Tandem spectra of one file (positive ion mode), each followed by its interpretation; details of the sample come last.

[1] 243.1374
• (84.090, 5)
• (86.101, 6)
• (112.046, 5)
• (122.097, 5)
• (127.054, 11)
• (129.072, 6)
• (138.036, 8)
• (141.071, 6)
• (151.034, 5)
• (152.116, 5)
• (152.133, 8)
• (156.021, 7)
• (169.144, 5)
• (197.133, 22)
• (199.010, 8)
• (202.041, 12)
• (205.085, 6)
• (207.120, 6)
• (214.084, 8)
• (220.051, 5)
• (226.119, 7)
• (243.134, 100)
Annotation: Tentative composition C16H19O2+. A better scan would help confirm this. RT = 34 s

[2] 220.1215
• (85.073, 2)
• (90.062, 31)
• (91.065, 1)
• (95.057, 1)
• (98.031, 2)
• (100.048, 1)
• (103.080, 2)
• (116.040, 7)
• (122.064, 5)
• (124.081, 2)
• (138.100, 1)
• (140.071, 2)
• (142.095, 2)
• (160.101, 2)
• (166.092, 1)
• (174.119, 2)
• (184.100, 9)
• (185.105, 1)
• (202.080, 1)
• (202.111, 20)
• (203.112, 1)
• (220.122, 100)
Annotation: Mass differences fit H2O to 202.111, 2 H2O to 184.100. RT = 36 s

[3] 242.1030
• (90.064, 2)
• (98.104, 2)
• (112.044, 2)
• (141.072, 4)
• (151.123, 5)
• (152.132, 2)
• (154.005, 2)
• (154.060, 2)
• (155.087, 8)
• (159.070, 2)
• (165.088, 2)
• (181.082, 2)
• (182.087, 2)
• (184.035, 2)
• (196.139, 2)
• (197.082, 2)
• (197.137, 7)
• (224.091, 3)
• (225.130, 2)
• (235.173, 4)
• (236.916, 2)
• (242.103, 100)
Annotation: Mass differences fit H2O to 224.091, CH3NO to 197.082. RT = 36 s

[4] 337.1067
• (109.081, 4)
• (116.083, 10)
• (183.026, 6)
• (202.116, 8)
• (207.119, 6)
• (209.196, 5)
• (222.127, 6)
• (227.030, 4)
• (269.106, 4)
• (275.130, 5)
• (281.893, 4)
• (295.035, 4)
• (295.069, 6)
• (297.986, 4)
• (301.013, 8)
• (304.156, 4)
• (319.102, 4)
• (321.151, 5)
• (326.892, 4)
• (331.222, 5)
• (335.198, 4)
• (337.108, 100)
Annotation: Tentative composition C18H18NaO5+. Another ion of the same compound would help confirm this. RT = 39 s

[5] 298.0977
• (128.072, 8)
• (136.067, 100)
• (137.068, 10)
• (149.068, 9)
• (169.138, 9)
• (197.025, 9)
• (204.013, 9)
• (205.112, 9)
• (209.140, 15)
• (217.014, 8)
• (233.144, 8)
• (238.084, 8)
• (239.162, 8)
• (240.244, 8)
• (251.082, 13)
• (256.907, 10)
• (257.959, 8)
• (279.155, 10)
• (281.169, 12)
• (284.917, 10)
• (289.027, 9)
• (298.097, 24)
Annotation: Tentatively 5'-methylthioadenosine, CSCC1OC(n2cnc3c(N)ncnc32)C(O)C1O (C11H15N5O3S, [M+H]+). A better scan would help confirm this. RT = 64 s.
Peaks: 298.097 C11H16N5O3S+ precursor; 128.072 C6H10NO2+ (loss of C5H6N4OS)
Structure candidates for C11H15N5O3S [M+H]+, most likely first: 5'-methylthioadenosine, CSCC1OC(n2cnc3c(N)ncnc32)C(O)C1O, p=0.52; CSC1C(O)C(CO)OC1n1cnc2c(N)ncnc21, p=0.09; CC1(n2cnc3c(N)ncnc32)OC(CO)C(O)C1S, p=0.04; none of these, p=0.35

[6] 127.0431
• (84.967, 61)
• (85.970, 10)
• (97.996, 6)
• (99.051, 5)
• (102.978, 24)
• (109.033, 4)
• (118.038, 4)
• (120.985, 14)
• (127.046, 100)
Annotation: Likely inorganic or metal-containing ion. A better scan would help confirm this. RT = 77 s

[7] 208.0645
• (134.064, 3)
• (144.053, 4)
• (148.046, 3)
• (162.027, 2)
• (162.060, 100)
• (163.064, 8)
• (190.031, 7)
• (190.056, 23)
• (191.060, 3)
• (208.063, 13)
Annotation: The ion is C7H14NO4S+. A better scan would help confirm this. RT = 91 s

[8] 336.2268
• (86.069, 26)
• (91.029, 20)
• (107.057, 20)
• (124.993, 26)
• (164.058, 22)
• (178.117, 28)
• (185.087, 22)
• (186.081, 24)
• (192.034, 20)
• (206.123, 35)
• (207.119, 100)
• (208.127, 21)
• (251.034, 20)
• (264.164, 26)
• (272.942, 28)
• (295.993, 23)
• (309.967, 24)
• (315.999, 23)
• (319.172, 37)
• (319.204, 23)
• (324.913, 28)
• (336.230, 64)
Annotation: Tentative composition C18H30N3O3+. A better scan would help confirm this. Much of the strong signal is not assigned to this ion. RT = 119 s

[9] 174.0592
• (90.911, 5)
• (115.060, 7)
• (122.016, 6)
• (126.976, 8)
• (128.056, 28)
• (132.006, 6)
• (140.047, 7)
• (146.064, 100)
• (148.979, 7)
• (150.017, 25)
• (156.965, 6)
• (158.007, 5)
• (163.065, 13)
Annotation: Tentative composition C7H12NO2S+. A better scan would help confirm this. RT = 129 s.
Peaks: 146.064 C6H12NOS+ (loss of CO)

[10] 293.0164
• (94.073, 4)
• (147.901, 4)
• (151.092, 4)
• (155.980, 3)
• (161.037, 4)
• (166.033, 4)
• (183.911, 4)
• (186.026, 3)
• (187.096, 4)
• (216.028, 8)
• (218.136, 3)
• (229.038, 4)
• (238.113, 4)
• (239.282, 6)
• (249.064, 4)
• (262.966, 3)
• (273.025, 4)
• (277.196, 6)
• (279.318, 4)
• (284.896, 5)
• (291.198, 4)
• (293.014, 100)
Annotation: Tentative composition C9H10N4NaO2S2+. A better scan would help confirm this. RT = 134 s

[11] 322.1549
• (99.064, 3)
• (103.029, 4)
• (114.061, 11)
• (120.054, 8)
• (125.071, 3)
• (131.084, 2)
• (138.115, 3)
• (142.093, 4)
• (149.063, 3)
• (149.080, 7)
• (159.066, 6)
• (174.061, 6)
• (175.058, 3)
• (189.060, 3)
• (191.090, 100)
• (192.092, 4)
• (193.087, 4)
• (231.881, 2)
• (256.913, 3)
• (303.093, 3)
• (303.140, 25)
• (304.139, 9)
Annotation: Ion C19H20N3O2+, likely [M+H]+ of C19H19N3O2; structure open. Much of the strong signal is not assigned to this ion. RT = 136 s

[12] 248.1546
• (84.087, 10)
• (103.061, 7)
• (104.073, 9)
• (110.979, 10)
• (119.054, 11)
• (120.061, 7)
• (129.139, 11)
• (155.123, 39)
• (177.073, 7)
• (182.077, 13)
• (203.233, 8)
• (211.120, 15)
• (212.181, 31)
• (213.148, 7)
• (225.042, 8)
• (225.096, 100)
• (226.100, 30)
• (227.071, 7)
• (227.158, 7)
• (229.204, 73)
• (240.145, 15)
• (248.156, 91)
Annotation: Small ions: 129.139 C7H17N2+. RT = 139 s

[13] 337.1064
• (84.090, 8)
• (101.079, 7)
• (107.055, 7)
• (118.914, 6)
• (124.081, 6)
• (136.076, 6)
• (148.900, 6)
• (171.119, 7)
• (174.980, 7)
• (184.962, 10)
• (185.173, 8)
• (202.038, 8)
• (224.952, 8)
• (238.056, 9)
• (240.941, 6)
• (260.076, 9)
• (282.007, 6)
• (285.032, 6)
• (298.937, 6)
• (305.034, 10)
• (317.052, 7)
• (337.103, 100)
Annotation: Tentative composition C18H18NaO5+. Another ion of the same compound would help confirm this. RT = 142 s

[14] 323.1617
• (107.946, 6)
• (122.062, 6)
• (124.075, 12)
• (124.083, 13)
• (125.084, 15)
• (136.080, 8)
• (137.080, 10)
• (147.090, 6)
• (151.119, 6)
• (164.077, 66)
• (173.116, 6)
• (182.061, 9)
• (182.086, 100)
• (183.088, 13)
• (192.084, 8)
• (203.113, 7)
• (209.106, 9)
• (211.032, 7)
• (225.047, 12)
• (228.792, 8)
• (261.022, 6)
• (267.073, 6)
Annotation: Tentative composition C16H23N2O5+. A better scan would help confirm this. Much of the strong signal is not assigned to this ion. RT = 157 s

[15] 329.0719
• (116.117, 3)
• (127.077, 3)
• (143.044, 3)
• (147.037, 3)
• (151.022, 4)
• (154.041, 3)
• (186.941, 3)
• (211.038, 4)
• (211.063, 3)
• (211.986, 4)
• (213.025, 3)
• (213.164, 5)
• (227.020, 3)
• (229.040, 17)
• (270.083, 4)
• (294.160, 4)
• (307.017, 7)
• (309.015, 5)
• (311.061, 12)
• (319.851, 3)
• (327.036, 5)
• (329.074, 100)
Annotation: Mass differences fit H2O to 311.061. Small ions: 116.117 C5H14N3+. RT = 161 s

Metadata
Species: Homo sapiens
Acquired on: impact
Time: day 2
Method: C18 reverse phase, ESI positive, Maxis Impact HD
Material: feces
Clinical group: healthy
Extract: ethanol-water (9:1)
Project: Malawi Legume Study
Accession: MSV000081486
